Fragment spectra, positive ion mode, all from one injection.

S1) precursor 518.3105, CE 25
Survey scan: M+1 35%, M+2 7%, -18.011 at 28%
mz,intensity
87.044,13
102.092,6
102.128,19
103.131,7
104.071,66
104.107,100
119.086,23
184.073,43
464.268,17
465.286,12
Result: By mass alone: 119.086 C9H11+, 104.107 C5H14NO+, 104.071 C4H10NO2+, 102.128 C6H16N+, 102.092 C5H12NO+, 87.044 C4H7O2+. Retention time: 68 s.

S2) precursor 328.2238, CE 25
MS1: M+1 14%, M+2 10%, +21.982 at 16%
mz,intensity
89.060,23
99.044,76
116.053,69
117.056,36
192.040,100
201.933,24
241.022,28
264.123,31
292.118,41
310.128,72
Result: The ion is C16H35KNO3+. This ion alone may not settle the call. Retention time: 68 s.

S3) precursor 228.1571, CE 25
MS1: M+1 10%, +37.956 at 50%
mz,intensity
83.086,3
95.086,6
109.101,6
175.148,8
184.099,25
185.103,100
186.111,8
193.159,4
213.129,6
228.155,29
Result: No annotation. Retention time: 68 s.

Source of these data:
MS platform: Thermo Q Exactive Plus Orbitrap
This injection: method: positive mode, reversed phase C18; run type: pooled QC; material: Liver; chromatography: Reversed phase; ACQUITY UPLC CSH C18 (100 x 2.1mm,1.7um)
Project: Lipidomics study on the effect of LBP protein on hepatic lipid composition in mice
